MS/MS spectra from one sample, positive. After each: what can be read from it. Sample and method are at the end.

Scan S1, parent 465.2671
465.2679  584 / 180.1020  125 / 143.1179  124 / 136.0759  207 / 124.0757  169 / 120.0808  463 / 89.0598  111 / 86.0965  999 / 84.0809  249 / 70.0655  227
Ion C21H38N4NaO6+, likely [M+Na]+ of C21H38N4O6; structure open. This ion alone may not settle the call. Elutes at 3.1 min.
Fragment ions: 70.0655 = C4H8N+; 84.0809 = C5H10N+; 86.0965 = C5H12N+; 120.0808 = C8H10N+; 124.0757 = C7H10NO+; 136.0759 = C8H10NO+; 143.1179 = C7H15N2O+; 180.1020 = C10H14NO2+; 465.2679 = C21H38N4NaO6+ (precursor)

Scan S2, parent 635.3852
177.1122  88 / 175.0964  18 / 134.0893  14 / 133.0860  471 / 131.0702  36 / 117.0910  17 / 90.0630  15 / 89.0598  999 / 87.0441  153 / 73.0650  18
[M+H]+ of C28H58O15, probably HO-PEG14-OH, OCCOCCOCCOCCOCCOCCOCCOCCOCCOCCOCCOCCOCCOCCO. Class: Organooxygen compounds. Elutes at 3.1 min.
Candidates for C28H58O15 [M+H]+, with the chance of each: HO-PEG14-OH, OCCOCCOCCOCCOCCOCCOCCOCCOCCOCCOCCOCCOCCOCCO: 0.83; something else: 0.17
Fragment ions: 87.0441 = C4H7O2+; 89.0598 = C4H9O2+; 177.1122 = C8H17O4+

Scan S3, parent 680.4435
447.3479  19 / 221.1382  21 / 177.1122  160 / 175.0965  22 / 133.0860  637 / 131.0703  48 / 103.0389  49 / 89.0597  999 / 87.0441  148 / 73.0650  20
Ion C30H66NO15+, likely [M+NH4]+ of C30H62O15; structure open. Class: Organooxygen compounds. Elutes at 3.1 min.
Candidates for C30H62O15 [M+NH4]+, with the chance of each: CCOCCOCCOCCOCCOCCOCCOCCOCCOCCOCCOCCOCCOCCOCCO: 0.43; OCCOCCOCCOCCOCCOCCOCCCCOCCOCCOCCOCCOCCOCCOCCO: 0.17; something else: 0.40
Fragment ions: 87.0441 = C4H7O2+; 89.0597 = C4H9O2+; 103.0389 = C4H7O3+; 131.0703 = C6H11O3+; 177.1122 = C8H17O4+

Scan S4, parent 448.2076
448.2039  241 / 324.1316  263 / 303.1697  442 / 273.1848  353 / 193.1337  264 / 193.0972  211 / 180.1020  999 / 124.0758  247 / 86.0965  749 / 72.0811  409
Ion formula C22H30N3O7+; adduct and structure open. This scan alone may not settle the call. Elutes at 3.1 min.
Fragment ions: 72.0811 = C4H10N+; 86.0965 = C5H12N+; 124.0758 = C7H10NO+; 180.1020 = C10H14NO2+; 193.0972 = C10H13N2O2+; 193.1337 = C11H17N2O+; 273.1848 = C18H25O2+ (loss of C4H5N3O5); 303.1697 = C17H23N2O3+ (loss of C5H7NO4); 324.1316 = C15H20N2O6+•; 448.2039 = C22H30N3O7+ (precursor)

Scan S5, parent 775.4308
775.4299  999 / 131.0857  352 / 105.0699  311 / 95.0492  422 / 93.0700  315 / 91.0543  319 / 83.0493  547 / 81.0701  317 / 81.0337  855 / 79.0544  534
Small ions: 131.0857 C10H11+, 105.0699 C8H9+, 95.0492 C6H7O+, 93.0700 C7H9+, 91.0543 C7H7+, 83.0493 C5H7O+, 81.0701 C6H9+, 81.0337 C5H5O+, 79.0544 C6H7+. Commonly read as 91.0543 (benzyl or tropylium), though other structures fit. No confident formula. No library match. Elutes at 3.2 min.

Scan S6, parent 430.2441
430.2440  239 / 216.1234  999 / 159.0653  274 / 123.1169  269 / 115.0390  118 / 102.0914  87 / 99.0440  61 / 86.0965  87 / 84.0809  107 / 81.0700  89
[M+H]+ of C21H35NO8, probably COC(=O)CCC(=O)OCCN1C(C)(C)CC(OC(=O)CCC(=O)OC)CC1(C)C. Class: Carboxylic acids and derivatives. Elutes at 3.2 min.
Candidates for C21H35NO8 [M+H]+, with the chance of each: COC(=O)CCC(=O)OCCN1C(C)(C)CC(OC(=O)CCC(=O)OC)CC1(C)C: 0.77; something else: 0.23
Fragment ions: 81.0700 = C6H9+; 84.0809 = C5H10N+ tetrahydropyridinium (piperidine type); 86.0965 = C5H12N+; 99.0440 = C5H7O2+; 102.0914 = C5H12NO+; 115.0390 = C5H7O3+; 123.1169 = C9H15+; 159.0653 = C7H11O4+; 216.1234 = C10H18NO4+; 430.2440 = C21H36NO8+ (precursor)

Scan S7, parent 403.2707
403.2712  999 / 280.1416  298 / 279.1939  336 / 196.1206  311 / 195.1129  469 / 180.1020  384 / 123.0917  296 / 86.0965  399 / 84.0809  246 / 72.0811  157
Small ions: 123.0917 C7H11N2+, 86.0965 C5H12N+, 84.0809 C5H10N+, 72.0811 C4H10N+. Commonly read as 86.0965 (leucine or isoleucine immonium), 84.0809 (lysine or pipecolate immonium), though other structures fit. No confident formula. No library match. Elutes at 3.2 min.

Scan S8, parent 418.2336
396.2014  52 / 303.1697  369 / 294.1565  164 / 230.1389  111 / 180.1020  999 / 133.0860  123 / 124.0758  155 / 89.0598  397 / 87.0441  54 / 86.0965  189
Tentative composition C22H32N3O5+. This ion alone may not settle the call. Elutes at 3.2 min.
Fragment ions: 86.0965 = C5H12N+; 87.0441 = C4H7O2+; 124.0758 = C7H10NO+; 180.1020 = C10H14NO2+; 230.1389 = C11H20NO4+ (loss of C11H12N2O); 294.1565 = C15H22N2O4+•; 303.1697 = C17H23N2O3+ (loss of C5H9NO2)

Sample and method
Source: Homo sapiens
Mass spectrometer: Q Exactive
Study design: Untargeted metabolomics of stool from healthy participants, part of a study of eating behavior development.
Run details: extract: ethanol-water (9:1); method: C18 RP-UHPLC, Q Exactive, positive mode; clinical group: healthy; material: stool
Dataset: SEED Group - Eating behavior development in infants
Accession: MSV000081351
